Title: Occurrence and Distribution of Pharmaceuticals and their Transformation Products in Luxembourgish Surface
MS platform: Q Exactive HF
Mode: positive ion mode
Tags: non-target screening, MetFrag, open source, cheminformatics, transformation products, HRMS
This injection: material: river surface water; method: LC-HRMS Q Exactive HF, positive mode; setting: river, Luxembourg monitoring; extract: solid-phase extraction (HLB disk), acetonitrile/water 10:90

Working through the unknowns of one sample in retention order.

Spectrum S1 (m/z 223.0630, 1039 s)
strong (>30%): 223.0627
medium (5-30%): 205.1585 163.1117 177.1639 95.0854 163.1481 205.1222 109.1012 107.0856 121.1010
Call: Fragments with one fitting formula: 107.0856 C8H11+, 95.0854 C7H11+.

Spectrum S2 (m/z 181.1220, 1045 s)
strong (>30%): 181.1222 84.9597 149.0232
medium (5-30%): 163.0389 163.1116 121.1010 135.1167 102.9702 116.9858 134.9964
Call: C11H17O2+; most likely C11H16O2 as [M+H]+. No structure assigned.

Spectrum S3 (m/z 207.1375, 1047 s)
strong (>30%): 207.1378 [precursor] 98.9841 161.1322 [C12H17+ (CH2O2 lost)]
medium (5-30%): 165.1273 [C11H17O+ (C2H2O lost)] 189.1273 [C13H17O+ (H2O lost)] 147.1165 [C11H15+ (C2H4O2 lost)] 149.0962 [C10H13O+ (C3H6O lost)] 119.0852 [C9H11+ (C4H8O2 lost)] 147.0803 [C10H11O+ (C3H8O lost)] 189.1636
Call: Composition C13H19O2+; not identified further.

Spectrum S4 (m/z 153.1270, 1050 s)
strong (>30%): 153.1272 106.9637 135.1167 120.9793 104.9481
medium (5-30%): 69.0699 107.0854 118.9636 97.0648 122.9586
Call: Composition C10H17O+; not identified further.

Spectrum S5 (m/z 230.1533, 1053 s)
strong (>30%): 105.0335 [C7H5O+ (C8H15N lost)]
medium (5-30%): 230.1531 [precursor] 174.0541 83.0855 [C6H11+ (C9H9NO lost)] 162.0548 185.1323 [C14H17+ (CH3NO lost)]
weak (<5%): 118.0649 [C8H8N+ (C7H12O lost)]
Call: Best ion formula, uncertain: C15H20NO+.

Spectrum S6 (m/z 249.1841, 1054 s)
strong (>30%): 249.1843 [precursor] 231.1376 231.1739 [C16H23O+ (H2O lost)]
medium (5-30%): 161.0959 [C11H13O+ (C5H12O lost)] 189.1636 [C14H21+ (C2H4O2 lost)] 189.1272 [C13H17O+ (C3H8O lost)] 179.0701 187.1479 [C14H19+ (C2H6O2 lost)] 121.1011 [C9H13+ (C7H12O2 lost)] 59.0492 [C3H7O+ (C13H18O lost)]
Call: C16H25O2+; most likely C16H24O2 as [M+H]+. No structure assigned.

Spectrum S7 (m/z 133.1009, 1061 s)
strong (>30%): 133.1011 [precursor] 105.0699 [C8H9+ (C2H4 lost)]
medium (5-30%): 91.0542 [C7H7+ (C3H6 lost)] 119.0188
weak (<5%): 131.0853 105.0031 93.0696 [C7H9+ (C3H4 lost)] 112.1098 104.8516 62.0638
Call: Composition C10H13+; not identified further. Class: Benzene and substituted derivatives. This scan alone may not settle the call.

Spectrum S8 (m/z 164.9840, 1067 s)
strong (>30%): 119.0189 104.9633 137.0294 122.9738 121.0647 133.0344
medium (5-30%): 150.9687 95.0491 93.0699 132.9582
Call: Neutral losses: CH4O to 132.9582, C2H2O to 122.9738, C2H4O2 to 104.9633.

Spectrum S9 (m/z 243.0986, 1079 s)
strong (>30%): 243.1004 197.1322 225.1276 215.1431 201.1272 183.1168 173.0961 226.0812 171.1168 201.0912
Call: Composition C13H16NaO3+; not identified further. Another ion of the same compound would help confirm this.

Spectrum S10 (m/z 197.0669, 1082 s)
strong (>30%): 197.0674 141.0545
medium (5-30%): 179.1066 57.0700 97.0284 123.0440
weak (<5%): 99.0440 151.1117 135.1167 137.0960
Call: Fragments with one fitting formula: 141.0545 C7H9O3+, 123.0440 C7H7O2+, 57.0700 C4H9+.

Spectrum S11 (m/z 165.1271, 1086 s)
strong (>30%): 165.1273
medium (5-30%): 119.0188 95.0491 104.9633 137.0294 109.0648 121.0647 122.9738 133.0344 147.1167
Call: Composition C11H17O+; not identified further.

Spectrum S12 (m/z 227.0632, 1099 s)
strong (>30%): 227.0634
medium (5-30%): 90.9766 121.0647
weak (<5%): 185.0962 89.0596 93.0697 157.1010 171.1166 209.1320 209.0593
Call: Fragments with one fitting formula: 89.0596 C4H9O2+.

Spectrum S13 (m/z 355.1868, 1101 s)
strong (>30%): 355.1873 [precursor]
medium (5-30%): 297.1451 [C17H22NaO3+ (C3H6O lost)] 295.1662 [C18H24NaO2+ (C2H4O2 lost)] 337.1778 [C20H26NaO3+ (H2O lost)] 285.0089 91.0573 83.0102 [C2H4NaO2+]
weak (<5%): 337.2162 197.1327 [C15H17+ (C5H11NaO4 lost)] 212.1559 [C16H20+•]
Call: C20H28NaO4+; most likely C20H28O4 as [M+Na]+. No structure assigned. This scan alone may not settle the call.

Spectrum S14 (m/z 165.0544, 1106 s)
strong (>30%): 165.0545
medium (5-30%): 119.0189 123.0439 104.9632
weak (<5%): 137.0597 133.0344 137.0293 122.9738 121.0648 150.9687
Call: Composition C9H9O3+; not identified further. This scan alone may not settle the call.

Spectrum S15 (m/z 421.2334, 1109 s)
strong (>30%): 421.2339 [precursor]
medium (5-30%): 267.1352 [C16H20NaO2+ (C9H14O2 lost)]
weak (<5%): 109.1011 [C8H13+] 171.1162 [C13H15+] 325.2164 [C22H29O2+ (C3H5NaO2 lost)] 329.1707 276.0875 199.1478 [C15H19+] 285.1426 89.1032
Call: C25H34NaO4+; most likely C25H34O4 as [M+Na]+. No structure assigned. Another ion of the same compound would help confirm this.

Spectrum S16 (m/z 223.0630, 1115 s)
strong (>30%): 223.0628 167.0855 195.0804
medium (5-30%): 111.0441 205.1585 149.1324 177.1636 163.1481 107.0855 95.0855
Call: Fragments with one fitting formula: 107.0855 C8H11+, 95.0855 C7H11+.

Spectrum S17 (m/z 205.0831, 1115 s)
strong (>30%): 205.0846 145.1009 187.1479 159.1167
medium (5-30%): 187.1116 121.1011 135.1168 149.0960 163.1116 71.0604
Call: Composition C10H14NaO3+; not identified further. Another ion of the same compound would help confirm this.

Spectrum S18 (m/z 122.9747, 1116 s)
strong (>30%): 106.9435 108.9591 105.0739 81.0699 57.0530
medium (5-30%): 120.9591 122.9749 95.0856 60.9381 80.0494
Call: Likely inorganic or metal-containing ion.

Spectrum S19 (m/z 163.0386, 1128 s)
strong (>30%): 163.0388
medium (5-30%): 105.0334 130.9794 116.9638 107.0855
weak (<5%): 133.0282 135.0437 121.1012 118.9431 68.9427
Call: Best ion formula, uncertain: C9H7O3+.

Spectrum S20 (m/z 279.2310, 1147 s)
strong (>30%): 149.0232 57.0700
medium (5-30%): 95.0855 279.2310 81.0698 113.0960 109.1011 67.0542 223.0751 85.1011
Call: Composition C18H31O2+; not identified further. Much of the strong signal is not assigned to this ion.

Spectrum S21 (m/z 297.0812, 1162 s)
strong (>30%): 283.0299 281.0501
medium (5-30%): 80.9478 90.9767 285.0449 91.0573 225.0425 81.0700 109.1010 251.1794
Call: Fragments with one fitting formula: 81.0700 C6H9+.

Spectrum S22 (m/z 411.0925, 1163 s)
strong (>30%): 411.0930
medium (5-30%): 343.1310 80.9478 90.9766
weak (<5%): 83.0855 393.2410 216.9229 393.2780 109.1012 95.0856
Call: Fragments with one fitting formula: 109.1012 C8H13+, 95.0856 C7H11+, 83.0855 C6H11+.

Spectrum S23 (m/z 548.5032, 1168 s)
strong (>30%): 149.0597 [C9H9O2+] 107.0491 [C7H7O+]
medium (5-30%): 167.0703 [C9H11O3+] 163.1117 [C11H15O+] 71.0856 [C5H11+] 57.0700 [C4H9+]
weak (<5%): 85.1012 [C6H13+]
Call: Likely Irganox 1076, CCCCCCCCCCCCCCCCCCOC(=O)CCc1cc(C(C)(C)C)c(O)c(C(C)(C)C)c1 or a close isomer (C35H62O3, [M+NH4]+). Class: Fatty Acyls.
Ranked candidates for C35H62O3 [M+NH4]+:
Irganox 1076, CCCCCCCCCCCCCCCCCCOC(=O)CCc1cc(C(C)(C)C)c(O)c(C(C)(C)C)c1: 75%
something else: 25%

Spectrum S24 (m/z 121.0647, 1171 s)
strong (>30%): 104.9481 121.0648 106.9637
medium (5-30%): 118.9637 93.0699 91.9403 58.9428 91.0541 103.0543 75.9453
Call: Best ion formula, uncertain: C8H9O+. Much of the strong signal is not assigned to this ion.

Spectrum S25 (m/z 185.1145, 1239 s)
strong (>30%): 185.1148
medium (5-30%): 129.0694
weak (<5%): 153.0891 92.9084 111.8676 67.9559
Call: Best ion formula, uncertain: C8H18NaO3+.

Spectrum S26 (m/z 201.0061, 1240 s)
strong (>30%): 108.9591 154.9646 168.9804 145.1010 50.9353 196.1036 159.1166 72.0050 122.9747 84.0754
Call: Likely inorganic or metal-containing ion. This scan alone may not settle the call.

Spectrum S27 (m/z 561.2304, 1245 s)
strong (>30%): 117.0310 [C6H6NaO+]
medium (5-30%): 403.2272 357.1457 180.9927 [C6H6NaO3S+] 116.0233 [C6H5NaO+•] 90.9766 561.2341 [precursor] 339.2653 [C22H36NaO+]
Call: C28H42NaO6S2+; most likely C28H42O6S2 as [M+Na]+. No structure assigned.
Ranked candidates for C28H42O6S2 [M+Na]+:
CCCCCCCCCCCCCCCC(S(=O)(=O)Oc1ccccc1)S(=O)(=O)Oc1ccccc1 (in silico): 18%
something else: 82%

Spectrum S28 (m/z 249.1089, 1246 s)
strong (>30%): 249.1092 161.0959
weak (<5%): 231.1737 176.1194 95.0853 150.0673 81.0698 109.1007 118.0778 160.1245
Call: Fragments with one fitting formula: 95.0853 C7H11+, 81.0698 C6H9+.

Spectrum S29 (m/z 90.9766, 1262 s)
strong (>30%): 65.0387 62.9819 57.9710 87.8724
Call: Likely inorganic or metal-containing ion.

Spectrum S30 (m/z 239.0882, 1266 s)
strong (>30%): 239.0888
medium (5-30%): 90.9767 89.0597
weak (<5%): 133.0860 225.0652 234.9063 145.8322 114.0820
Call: Fragments with one fitting formula: 133.0860 C6H13O3+, 89.0597 C4H9O2+. Commonly read as 133.0860 (polyethylene glycol unit), 89.0597 (polyethylene glycol unit), though other structures fit.

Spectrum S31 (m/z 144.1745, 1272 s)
strong (>30%): 144.1746 [precursor]
medium (5-30%): 102.1276 [C6H16N+ (C3H6 lost)]
weak (<5%): 114.0548 50.9677 78.0608 60.0810 [C3H10N+ (C6H12 lost)] 93.9854 66.0659
Call: Tentatively Tripropylamine, CCCN(CCC)CCC (C9H21N, [M+H]+). Class: Organonitrogen compounds.
Ranked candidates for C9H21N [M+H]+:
Tripropylamine, CCCN(CCC)CCC: 53%
2-methyl-N-propan-2-ylpentan-1-amine, CCCC(C)CNC(C)C: 4%
Triisopropylamine, CC(C)N(C(C)C)C(C)C: 4%
something else: 39%

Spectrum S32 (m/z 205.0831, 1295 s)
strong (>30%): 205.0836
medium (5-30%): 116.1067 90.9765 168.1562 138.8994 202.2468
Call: Best ion formula, uncertain: C10H14NaO3+.

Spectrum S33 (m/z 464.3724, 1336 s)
strong (>30%): 74.0964 [C4H12N+]
medium (5-30%): 320.1721 225.9007 68.9699 63.9128
Call: Best ion formula, uncertain: C28H50NO4+. Class: Steroids and steroid derivatives.

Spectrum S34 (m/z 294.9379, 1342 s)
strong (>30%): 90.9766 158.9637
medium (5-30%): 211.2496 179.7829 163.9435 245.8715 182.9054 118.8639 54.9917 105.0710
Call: Likely inorganic or metal-containing ion.
